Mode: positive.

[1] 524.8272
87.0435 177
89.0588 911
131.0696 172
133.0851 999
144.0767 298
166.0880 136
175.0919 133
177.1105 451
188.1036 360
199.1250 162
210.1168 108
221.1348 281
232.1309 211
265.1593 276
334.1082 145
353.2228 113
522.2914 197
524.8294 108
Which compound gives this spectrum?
Small ions: 89.0588 C4H9O2+, 87.0435 C4H7O2+. Possible markers: 89.0588 (polyethylene glycol unit). Eluted at 202 s.

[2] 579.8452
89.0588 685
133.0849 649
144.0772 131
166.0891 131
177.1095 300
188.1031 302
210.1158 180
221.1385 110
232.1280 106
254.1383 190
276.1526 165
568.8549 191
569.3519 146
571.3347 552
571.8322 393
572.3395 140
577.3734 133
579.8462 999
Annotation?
Small ions: 89.0588 C4H9O2+. Possible markers: 89.0588 (polyethylene glycol unit). Eluted at 205 s.

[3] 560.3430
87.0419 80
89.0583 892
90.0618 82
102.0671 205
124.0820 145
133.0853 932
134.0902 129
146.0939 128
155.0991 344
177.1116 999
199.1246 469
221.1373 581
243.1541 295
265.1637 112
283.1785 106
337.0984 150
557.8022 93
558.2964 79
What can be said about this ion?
Best ion formula, uncertain: C28H50NO10+. This scan alone may not settle the call. Eluted at 206 s.
Annotated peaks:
  m/z 133.0853 C6H13O3+
  m/z 177.1116 C8H17O4+
  m/z 221.1373 C10H21O5+
  m/z 265.1637 C12H25O6+
  m/z 283.1785 C15H25NO4+•
  m/z 337.0984 C12H19NO10+•

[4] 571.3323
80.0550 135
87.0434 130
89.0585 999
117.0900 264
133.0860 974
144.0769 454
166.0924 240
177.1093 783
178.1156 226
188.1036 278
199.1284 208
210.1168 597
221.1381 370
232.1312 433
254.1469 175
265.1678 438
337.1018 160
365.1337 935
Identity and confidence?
Small ions: 133.0860 C6H13O3+, 87.0434 C4H7O2+. Possible markers: 133.0860 (polyethylene glycol unit). Eluted at 206 s.

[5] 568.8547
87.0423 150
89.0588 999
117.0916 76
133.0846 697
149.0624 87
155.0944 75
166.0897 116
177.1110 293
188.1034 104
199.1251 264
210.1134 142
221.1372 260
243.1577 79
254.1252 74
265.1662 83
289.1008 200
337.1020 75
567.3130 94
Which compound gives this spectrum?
Small ions: 117.0916 C6H13O2+, 89.0588 C4H9O2+. Possible markers: 89.0588 (polyethylene glycol unit). Eluted at 206 s.

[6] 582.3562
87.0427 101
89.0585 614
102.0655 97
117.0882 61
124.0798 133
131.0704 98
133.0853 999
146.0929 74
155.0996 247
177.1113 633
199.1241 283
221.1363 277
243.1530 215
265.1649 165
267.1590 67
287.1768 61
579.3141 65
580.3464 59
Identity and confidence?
Small ions: 131.0704 C6H11O3+, 102.0655 C3H8N3O+. Eluted at 207 s.

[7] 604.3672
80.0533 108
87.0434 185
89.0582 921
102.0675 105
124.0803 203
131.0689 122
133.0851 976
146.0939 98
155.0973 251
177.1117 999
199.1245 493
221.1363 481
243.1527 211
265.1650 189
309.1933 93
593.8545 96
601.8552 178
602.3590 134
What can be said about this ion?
Ion formula C30H54NO11+; adduct and structure open. This scan alone may not settle the call. Eluted at 208 s.

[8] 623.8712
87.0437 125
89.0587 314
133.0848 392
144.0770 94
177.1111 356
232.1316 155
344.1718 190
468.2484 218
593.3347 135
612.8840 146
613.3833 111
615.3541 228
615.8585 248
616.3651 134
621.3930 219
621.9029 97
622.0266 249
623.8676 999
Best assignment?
Small ions: 89.0587 C4H9O2+, 87.0437 C4H7O2+. Possible markers: 89.0587 (polyethylene glycol unit). Eluted at 208 s.

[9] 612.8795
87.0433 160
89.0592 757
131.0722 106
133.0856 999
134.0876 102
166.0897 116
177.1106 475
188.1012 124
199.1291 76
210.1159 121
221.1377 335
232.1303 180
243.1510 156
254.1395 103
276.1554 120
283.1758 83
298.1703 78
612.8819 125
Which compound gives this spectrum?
Small ions: 89.0592 C4H9O2+, 87.0433 C4H7O2+. Possible markers: 89.0592 (polyethylene glycol unit). Eluted at 209 s.

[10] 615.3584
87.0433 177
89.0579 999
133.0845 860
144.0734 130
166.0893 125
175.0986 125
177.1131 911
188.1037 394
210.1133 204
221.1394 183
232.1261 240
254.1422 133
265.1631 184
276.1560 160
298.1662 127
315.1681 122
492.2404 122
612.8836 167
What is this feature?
Small ions: 87.0433 C4H7O2+. Eluted at 210 s.

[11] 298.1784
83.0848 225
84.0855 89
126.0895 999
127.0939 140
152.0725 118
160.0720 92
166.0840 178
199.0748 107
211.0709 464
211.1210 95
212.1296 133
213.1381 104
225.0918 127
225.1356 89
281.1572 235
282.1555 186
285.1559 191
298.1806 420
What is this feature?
Best ion formula, uncertain: C19H24NO2+. This scan alone may not settle the call. Much of the strong signal is not assigned to this ion. Eluted at 210 s.

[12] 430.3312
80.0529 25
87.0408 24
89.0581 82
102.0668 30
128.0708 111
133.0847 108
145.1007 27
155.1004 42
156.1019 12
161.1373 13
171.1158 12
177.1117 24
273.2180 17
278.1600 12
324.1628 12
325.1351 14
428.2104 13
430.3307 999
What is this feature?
Best ion formula, uncertain: C27H44NO3+. Eluted at 213 s.

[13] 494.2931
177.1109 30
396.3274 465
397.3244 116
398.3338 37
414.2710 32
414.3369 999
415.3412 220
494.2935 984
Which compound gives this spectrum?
Likely formula C27H43NO5S ([M+H]+, ion C27H44NO5S+). Eluted at 215 s.
Annotated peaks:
  m/z 396.3274 C27H42NO+ (loss of H2O4S)
  m/z 414.3369 C27H44NO2+ (loss of SO3)
  m/z 494.2935 C27H44NO5S+ (precursor)

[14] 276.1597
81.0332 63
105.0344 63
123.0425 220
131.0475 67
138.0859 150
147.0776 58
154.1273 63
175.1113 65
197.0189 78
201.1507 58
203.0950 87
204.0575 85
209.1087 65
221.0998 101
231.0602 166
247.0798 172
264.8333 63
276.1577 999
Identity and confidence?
Ion formula C16H22NO3+; adduct and structure open. This scan alone may not settle the call. Eluted at 216 s.

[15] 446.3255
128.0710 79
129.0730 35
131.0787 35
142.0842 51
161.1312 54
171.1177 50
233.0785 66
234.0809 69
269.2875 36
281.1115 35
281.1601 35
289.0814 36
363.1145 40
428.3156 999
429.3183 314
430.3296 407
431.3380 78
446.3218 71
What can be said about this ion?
Ion formula C27H44NO4+; adduct and structure open. This scan alone may not settle the call. Eluted at 221 s.
Annotated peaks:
  m/z 128.0710 C6H10NO2+
  m/z 428.3156 C27H42NO3+ (loss of H2O)
  m/z 446.3218 C27H44NO4+ (precursor)

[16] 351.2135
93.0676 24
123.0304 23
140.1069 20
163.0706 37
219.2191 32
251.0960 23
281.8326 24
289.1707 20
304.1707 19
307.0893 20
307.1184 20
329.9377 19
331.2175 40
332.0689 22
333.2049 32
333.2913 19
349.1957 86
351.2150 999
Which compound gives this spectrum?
Best ion formula, uncertain: C18H32NaO5+. This scan alone may not settle the call. Eluted at 221 s.

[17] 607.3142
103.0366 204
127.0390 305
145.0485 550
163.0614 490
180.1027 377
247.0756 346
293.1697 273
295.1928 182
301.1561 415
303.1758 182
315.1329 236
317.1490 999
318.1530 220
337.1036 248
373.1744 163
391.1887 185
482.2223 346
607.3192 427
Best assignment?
Best ion formula, uncertain: C33H43N4O7+. This scan alone may not settle the call. Eluted at 223 s.
Annotated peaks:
  m/z 127.0390 C6H7O3+
  m/z 145.0485 C6H9O4+
  m/z 163.0614 C7H7N4O+
  m/z 180.1027 C10H14NO2+
  m/z 247.0756 C17H11O2+
  m/z 293.1697 C12H25N2O6+
  m/z 301.1561 C20H19N3+•
  m/z 315.1329 C17H19N2O4+
  m/z 317.1490 C17H21N2O4+
  m/z 337.1036 C15H17N2O7+
  m/z 373.1744 C20H25N2O5+
  m/z 391.1887 C25H27O4+

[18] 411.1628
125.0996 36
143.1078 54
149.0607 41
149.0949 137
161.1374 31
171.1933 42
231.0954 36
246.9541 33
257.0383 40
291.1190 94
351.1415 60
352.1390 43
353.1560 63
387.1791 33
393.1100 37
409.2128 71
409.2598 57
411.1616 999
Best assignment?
Neutral losses: C2H4O2 to 351.1415. Eluted at 226 s.

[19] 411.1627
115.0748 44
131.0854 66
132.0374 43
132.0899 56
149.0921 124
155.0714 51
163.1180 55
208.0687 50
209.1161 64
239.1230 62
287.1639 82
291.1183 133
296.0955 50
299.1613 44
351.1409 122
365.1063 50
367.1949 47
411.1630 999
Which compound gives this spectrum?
Best ion formula, uncertain: C18H28NaO9+. This scan alone may not settle the call. Eluted at 226 s.

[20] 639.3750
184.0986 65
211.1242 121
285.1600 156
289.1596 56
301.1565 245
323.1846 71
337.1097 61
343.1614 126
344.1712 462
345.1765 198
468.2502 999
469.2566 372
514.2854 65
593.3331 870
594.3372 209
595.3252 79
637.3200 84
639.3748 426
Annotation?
Likely formula C35H50N4O7 ([M+H]+, ion C35H51N4O7+). Likely class: Tetrapyrroles and derivatives. Eluted at 227 s.
Annotated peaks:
  m/z 285.1600 C17H21N2O2+
  m/z 289.1596 C21H21O+
  m/z 301.1565 C20H19N3+•
  m/z 343.1614 C14H23N4O6+
  m/z 344.1712 C16H26NO7+
  m/z 468.2502 C26H34N3O5+
  m/z 469.2566 C28H37O6+
  m/z 593.3331 C33H45N4O6+ (loss of C2H6O)
  m/z 639.3748 C35H51N4O7+ (precursor)

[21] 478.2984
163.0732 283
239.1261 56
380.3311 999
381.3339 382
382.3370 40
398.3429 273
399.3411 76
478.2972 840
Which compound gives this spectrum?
Best ion formula, uncertain: C27H44NO4S+. Eluted at 228 s.
Annotated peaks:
  m/z 239.1261 C13H19O4+
  m/z 380.3311 C27H42N+ (loss of H2O4S)
  m/z 398.3429 C27H44NO+ (loss of SO3)
  m/z 478.2972 C27H44NO4S+ (precursor)

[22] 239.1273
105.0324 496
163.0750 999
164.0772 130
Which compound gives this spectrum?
Likely formula C13H18O4 ([M+H]+, ion C13H19O4+). Likely class: Benzene and substituted derivatives. This scan alone may not settle the call. Eluted at 228 s.
Chance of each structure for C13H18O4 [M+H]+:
  1-(2-hydroxypropoxy)propan-2-yl benzoate, CC(O)COCC(C)OC(=O)c1ccccc1: 30%
  3-(3-hydroxypropoxy)propyl benzoate, O=C(OCCCOCCCO)c1ccccc1: 11%
  2-(2-hydroxypropoxy)propyl benzoate, CC(O)COC(C)COC(=O)c1ccccc1: 5%
  1-(1-hydroxypropan-2-yloxy)propan-2-yl benzoate, CC(CO)OCC(C)OC(=O)c1ccccc1: 5%
  2-(1-hydroxypropan-2-yloxy)propyl benzoate, CC(CO)OC(C)COC(=O)c1ccccc1: 3%
  none of these: 46%
Annotated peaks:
  m/z 105.0324 C7H5O+
  m/z 163.0750 C10H11O2+ (loss of C3H8O2)

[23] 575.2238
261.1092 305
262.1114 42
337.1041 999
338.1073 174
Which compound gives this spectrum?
Best ion formula, uncertain: C31H36NaO9+. Eluted at 228 s.
Annotated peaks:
  m/z 261.1092 C13H18NaO4+
  m/z 337.1041 C18H18NaO5+

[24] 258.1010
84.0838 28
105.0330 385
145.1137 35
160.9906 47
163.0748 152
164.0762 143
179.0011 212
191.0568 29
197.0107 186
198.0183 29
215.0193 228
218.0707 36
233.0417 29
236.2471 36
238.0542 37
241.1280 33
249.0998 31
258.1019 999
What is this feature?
Likely calcium adduct ion: CaC10H20NO4+. Eluted at 229 s.

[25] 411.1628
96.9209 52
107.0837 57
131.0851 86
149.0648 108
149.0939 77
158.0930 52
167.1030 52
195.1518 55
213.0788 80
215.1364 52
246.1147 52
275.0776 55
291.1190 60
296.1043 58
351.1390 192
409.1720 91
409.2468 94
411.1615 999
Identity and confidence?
Best ion formula, uncertain: C18H28NaO9+. This scan alone may not settle the call. Eluted at 231 s.

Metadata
Organism: Homo sapiens
MS platform: maXis
Study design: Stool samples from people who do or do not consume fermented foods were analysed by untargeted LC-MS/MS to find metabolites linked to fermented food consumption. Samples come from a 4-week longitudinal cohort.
This injection: material: feces
Title: Danone fermentation study
Keywords: fecal, fermentation, fermented foods
MassIVE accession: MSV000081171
